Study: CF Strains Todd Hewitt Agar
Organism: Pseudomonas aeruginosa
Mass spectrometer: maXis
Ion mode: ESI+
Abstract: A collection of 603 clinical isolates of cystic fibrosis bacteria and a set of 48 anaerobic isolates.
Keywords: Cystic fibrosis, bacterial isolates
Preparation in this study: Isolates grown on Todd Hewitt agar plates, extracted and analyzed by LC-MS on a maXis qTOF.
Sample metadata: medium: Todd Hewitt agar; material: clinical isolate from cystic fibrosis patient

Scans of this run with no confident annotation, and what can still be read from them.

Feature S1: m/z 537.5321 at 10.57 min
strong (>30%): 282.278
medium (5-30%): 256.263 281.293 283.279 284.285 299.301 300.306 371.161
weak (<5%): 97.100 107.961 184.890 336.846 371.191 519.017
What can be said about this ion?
C34H69N2O2+; most likely C34H68N2O2 as [M+H]+. No structure assigned. A better scan would help confirm this.
Structure candidates for C34H68N2O2 [M+H]+, most likely first: N-[2-(hexadecanoylamino)ethyl]hexadecanamide, CCCCCCCCCCCCCCCC(=O)NCCNC(=O)CCCCCCCCCCCCCCC: 28%; 2-hexyl-N-[2-(2-hexyldecanoylamino)ethyl]decanamide, CCCCCCCCC(CCCCCC)C(=O)NCCNC(=O)C(CCCCCC)CCCCCCCC: 3%; something else: 69%
Peak assignments: 282.278 C18H36NO+; 281.293 C18H37N2+; 256.263 C16H34NO+

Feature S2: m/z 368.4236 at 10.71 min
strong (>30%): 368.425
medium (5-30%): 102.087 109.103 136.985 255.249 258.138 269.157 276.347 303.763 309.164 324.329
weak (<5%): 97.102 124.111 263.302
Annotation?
Composition C25H54N+; not identified further. A better scan would help confirm this.

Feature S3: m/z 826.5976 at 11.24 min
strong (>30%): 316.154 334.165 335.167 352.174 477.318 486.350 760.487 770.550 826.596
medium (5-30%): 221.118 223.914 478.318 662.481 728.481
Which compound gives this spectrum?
Formula: undetermined. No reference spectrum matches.

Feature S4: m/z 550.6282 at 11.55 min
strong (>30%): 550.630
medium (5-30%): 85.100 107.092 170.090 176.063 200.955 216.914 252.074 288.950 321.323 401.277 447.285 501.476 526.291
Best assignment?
Best ion formula, uncertain: C38H80N+.

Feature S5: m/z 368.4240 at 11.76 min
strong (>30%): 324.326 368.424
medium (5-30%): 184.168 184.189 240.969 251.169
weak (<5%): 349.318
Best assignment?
Best ion formula, uncertain: C25H54N+. A better scan would help confirm this.

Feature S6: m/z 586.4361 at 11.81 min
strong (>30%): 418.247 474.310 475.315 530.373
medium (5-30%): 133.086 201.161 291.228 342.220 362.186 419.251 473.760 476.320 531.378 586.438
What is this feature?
C36H61NO3P+; most likely C36H60NO3P as [M+H]+. No structure assigned. Class: Benzene and substituted derivatives.
Structure candidates for C36H60NO3P [M+H]+, most likely first: CCCCN(CCCC)P(=O)(Oc1ccc(C(C)(C)C)cc1C(C)(C)C)Oc1ccc(C(C)(C)C)cc1C(C)(C)C (in silico): 11%; CC(C)(C)c1cc(C(C)(C)C)c(OP(N)(=O)Oc2c(C(C)(C)C)cc(C(C)(C)C)cc2C(C)(C)C)c(C(C)(C)C)c1 (in silico): 3%; something else: 86%
Peak assignments: 586.438 C36H61NO3P+ precursor; 530.373 C32H53NO3P+ (loss of C4H8); 474.310 C28H45NO3P+; 418.247 C24H37NO3P+; 362.186 C20H29NO3P+; 342.220 C18H33NO3P+

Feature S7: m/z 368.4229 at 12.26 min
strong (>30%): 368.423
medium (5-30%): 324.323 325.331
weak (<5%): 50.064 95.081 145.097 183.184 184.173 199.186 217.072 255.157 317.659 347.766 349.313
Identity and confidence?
Best ion formula, uncertain: C25H54N+. A better scan would help confirm this.

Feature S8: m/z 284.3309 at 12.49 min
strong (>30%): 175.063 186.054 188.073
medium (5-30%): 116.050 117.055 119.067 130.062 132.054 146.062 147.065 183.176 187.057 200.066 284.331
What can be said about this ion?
Best ion formula, uncertain: C19H42N+. Some main peaks are unassigned, so the spectrum may be mixed.

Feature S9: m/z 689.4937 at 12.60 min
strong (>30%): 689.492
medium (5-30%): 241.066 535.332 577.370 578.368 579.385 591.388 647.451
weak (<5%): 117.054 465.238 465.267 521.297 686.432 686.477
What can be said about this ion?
Small ions: 117.054 C5H9O3+. Formula: undetermined. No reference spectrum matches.

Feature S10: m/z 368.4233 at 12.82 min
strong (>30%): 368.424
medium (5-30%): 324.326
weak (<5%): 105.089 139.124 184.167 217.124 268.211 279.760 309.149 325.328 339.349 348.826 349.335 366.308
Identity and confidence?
Best ion formula, uncertain: C25H54N+. A better scan would help confirm this.

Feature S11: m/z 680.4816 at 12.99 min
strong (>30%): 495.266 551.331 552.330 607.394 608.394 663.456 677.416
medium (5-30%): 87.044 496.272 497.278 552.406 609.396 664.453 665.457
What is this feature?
[M+NH4]+ of C42H63O4P; probably Tris(2,4-di-tert-butylphenyl)phosphate, CC(C)(C)c1ccc(OP(=O)(Oc2ccc(C(C)(C)C)cc2C(C)(C)C)Oc2ccc(C(C)(C)C)cc2C(C)(C)C)c(C(C)(C)C)c1 or a near isomer. Class: Organic phosphoric acids and derivatives.
Structure candidates for C42H63O4P [M+NH4]+, most likely first: Tris(2,4-di-tert-butylphenyl)phosphate, CC(C)(C)c1ccc(OP(=O)(Oc2ccc(C(C)(C)C)cc2C(C)(C)C)Oc2ccc(C(C)(C)C)cc2C(C)(C)C)c(C(C)(C)C)c1: 41%; something else: 59%
Peak assignments: 663.456 C42H64O4P+ (loss of NH3); 607.394 C38H56O4P+ (loss of C4H11N); 551.331 C34H48O4P+; 497.278 C30H42O4P+; 495.266 C30H40O4P+

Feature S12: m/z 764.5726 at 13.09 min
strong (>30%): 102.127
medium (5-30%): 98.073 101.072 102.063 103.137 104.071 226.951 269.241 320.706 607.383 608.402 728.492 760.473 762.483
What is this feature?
Small ions: 104.071 C4H10NO2+, 102.127 C6H16N+, 101.072 C4H9N2O+. Formula: undetermined. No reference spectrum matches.

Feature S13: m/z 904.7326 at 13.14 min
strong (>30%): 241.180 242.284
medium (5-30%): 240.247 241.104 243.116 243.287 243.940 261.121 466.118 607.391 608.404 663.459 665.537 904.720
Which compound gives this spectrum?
Best ion formula, uncertain: C58H98NO6+. A better scan would help confirm this.
Peak assignments: 663.459 C42H63O6+; 243.116 C19H15+; 242.284 C16H36N+; 241.180 C14H25O3+

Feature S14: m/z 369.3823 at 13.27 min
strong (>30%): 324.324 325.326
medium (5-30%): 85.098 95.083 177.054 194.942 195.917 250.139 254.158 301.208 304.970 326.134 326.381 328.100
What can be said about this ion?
Best ion formula, uncertain: C23H49N2O+.
